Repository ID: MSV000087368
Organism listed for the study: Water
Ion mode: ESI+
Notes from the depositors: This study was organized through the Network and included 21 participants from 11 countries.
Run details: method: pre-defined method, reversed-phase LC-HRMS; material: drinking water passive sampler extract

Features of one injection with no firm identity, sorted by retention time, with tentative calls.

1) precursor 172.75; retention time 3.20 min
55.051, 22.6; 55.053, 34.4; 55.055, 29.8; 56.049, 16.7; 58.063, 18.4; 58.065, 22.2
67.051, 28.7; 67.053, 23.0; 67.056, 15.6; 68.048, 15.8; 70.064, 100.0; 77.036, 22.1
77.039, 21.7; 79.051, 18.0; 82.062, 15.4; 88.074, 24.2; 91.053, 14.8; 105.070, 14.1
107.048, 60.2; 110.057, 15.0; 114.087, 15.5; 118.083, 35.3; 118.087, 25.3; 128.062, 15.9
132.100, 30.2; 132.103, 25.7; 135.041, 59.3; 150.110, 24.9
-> Unknown.

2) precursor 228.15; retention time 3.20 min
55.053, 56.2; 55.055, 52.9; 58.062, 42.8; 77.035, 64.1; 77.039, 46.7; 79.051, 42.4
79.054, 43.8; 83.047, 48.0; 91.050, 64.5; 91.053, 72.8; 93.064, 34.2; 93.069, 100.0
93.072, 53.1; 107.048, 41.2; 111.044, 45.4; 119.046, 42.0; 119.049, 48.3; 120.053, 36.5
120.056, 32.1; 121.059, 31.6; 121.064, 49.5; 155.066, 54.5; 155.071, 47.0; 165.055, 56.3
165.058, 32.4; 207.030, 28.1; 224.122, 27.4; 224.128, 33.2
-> Small ions: 120.056 C6H6N3+, 77.039 C6H5+, 55.055 C4H7+.

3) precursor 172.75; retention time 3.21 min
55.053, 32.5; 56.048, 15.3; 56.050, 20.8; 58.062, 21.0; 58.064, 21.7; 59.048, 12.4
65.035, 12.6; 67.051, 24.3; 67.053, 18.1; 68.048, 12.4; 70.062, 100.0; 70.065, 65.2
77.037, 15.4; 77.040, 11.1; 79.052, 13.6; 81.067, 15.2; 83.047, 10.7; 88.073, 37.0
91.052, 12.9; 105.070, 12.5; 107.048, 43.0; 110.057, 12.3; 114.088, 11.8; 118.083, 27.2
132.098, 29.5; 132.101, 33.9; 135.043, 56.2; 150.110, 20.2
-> No annotation.

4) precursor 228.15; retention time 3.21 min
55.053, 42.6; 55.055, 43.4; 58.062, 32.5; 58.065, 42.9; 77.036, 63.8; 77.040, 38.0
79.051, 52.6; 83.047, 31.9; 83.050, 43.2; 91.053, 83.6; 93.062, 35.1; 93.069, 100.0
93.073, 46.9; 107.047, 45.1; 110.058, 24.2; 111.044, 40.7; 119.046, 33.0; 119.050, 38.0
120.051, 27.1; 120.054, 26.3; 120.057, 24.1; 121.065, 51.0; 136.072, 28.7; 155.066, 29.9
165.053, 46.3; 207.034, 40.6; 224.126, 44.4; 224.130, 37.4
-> Small ions: 58.065 C3H8N+, 55.055 C4H7+.

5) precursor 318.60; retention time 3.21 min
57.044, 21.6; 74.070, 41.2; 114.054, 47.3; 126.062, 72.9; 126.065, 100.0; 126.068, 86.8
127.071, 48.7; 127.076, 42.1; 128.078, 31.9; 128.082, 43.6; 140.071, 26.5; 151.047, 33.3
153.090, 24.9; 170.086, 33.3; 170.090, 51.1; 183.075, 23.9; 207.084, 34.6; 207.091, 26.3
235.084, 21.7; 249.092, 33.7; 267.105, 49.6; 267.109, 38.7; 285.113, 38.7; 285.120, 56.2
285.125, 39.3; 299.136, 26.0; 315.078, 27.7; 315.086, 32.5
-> Not annotated.

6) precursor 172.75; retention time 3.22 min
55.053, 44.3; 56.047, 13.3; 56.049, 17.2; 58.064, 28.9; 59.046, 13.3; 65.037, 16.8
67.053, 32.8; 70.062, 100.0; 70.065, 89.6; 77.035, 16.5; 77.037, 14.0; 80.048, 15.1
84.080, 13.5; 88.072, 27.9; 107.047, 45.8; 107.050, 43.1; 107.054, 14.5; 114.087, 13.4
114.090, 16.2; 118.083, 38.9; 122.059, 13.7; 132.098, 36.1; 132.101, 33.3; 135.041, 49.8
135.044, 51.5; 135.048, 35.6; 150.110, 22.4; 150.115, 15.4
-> No annotation.

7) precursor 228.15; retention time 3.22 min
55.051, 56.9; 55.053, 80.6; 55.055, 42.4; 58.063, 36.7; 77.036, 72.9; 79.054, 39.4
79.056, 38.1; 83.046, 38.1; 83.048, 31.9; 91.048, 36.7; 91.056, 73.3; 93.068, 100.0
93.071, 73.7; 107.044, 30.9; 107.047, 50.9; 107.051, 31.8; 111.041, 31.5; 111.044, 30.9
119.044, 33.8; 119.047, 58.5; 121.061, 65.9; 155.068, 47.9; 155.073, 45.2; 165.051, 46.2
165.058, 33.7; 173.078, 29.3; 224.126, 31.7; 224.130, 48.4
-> Small ions: 55.055 C4H7+.

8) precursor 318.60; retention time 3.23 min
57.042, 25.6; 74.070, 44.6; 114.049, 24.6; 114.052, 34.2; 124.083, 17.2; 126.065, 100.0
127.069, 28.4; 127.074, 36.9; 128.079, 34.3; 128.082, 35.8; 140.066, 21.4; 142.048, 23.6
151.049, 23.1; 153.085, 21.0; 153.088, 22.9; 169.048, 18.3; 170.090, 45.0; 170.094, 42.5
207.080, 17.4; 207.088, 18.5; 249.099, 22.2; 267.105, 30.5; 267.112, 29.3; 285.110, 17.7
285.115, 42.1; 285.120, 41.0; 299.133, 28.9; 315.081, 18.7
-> Unknown.

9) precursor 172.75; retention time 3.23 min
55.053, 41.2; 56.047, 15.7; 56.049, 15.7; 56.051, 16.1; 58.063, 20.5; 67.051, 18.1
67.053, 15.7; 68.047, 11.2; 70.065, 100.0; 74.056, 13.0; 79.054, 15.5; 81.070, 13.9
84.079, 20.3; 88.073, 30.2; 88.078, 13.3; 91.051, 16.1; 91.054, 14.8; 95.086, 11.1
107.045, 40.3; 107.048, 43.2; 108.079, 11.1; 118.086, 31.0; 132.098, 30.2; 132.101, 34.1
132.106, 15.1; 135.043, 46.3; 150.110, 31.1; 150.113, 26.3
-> No annotation.

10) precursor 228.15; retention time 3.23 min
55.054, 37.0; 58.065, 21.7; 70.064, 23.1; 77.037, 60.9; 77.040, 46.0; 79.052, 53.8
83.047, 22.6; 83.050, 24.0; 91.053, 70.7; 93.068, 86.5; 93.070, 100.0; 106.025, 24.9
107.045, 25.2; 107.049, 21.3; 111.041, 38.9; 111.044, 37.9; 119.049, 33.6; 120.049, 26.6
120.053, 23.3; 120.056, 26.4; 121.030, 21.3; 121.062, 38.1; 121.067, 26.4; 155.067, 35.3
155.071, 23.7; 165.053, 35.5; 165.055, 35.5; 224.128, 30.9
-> Small ions: 120.056 C6H6N3+, 58.065 C3H8N+.

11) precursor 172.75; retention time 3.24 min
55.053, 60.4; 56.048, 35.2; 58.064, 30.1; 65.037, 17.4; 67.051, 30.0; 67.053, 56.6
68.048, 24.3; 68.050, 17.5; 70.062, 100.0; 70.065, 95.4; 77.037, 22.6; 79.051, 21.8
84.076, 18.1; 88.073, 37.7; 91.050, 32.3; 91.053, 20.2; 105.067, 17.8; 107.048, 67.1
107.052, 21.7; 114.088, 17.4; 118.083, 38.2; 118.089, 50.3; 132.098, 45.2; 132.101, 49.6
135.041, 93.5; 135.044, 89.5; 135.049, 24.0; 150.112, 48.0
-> Unassigned.

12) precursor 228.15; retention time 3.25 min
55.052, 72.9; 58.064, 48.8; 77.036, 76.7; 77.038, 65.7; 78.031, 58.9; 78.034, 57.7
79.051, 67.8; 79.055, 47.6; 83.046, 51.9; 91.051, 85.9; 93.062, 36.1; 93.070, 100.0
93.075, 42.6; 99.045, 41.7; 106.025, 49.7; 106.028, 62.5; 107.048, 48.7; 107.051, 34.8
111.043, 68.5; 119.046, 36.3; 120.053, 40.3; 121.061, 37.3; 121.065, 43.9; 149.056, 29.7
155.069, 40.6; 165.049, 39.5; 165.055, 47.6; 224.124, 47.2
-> Small ions: 78.034 C5H4N+, 77.038 C6H5+.

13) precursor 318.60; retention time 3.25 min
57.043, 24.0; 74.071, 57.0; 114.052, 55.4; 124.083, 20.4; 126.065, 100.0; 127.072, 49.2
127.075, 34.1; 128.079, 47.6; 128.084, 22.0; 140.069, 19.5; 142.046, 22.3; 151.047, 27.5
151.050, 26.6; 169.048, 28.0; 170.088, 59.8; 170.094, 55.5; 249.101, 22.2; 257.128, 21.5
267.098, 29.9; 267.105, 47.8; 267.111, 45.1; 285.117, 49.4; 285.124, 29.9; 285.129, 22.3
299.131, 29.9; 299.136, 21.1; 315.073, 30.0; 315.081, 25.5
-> Small ions: 74.071 C2H8N3+.

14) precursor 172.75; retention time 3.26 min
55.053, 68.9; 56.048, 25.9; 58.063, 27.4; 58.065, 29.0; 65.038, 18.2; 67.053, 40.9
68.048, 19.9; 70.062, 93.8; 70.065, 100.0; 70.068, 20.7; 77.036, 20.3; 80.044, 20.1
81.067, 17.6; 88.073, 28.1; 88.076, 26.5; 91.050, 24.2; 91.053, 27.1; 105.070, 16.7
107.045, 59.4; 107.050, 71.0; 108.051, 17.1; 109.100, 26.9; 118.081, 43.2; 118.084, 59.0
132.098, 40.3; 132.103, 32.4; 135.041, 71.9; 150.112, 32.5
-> Unassigned.

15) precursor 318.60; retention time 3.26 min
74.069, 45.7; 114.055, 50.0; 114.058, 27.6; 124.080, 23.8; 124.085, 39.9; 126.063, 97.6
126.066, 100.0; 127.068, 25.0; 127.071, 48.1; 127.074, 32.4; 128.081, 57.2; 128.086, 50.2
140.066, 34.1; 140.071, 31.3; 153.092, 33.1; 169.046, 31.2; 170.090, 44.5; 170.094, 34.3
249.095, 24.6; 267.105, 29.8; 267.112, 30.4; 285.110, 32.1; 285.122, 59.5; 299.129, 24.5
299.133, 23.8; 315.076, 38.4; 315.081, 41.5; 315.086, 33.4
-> Small ions: 114.055 C5H8NO2+.

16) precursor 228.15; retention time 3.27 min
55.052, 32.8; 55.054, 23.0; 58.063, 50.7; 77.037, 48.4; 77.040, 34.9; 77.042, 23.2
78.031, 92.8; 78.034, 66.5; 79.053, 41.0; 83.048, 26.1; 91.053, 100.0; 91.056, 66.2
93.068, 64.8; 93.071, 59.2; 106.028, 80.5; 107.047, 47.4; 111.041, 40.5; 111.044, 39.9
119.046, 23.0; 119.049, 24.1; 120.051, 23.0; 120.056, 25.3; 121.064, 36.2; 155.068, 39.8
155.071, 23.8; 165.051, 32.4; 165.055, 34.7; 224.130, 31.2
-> Small ions: 120.056 C6H6N3+, 78.034 C5H4N+.

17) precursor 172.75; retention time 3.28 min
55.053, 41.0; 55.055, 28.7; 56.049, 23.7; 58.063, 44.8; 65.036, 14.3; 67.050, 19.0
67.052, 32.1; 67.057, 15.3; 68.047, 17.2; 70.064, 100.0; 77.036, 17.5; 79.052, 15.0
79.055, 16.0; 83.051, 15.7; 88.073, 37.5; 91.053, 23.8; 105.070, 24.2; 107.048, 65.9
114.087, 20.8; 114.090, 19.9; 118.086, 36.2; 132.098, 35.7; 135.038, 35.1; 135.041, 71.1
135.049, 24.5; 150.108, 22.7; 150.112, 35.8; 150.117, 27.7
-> Unknown.

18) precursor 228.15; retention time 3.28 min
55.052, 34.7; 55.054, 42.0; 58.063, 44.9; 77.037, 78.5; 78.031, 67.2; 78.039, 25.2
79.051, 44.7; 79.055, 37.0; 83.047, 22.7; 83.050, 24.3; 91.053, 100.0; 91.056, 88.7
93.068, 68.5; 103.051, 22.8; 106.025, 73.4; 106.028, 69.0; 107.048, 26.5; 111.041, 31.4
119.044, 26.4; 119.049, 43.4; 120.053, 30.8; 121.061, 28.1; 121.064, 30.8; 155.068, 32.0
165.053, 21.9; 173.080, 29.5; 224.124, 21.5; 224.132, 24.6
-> Unassigned.

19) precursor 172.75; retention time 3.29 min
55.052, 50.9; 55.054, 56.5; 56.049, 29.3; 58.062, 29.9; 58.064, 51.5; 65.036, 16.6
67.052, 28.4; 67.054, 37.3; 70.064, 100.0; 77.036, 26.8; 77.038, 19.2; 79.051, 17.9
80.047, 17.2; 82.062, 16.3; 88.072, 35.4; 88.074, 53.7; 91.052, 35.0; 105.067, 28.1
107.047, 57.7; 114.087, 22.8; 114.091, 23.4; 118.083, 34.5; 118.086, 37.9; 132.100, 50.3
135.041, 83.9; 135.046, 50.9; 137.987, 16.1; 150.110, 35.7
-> Unknown.
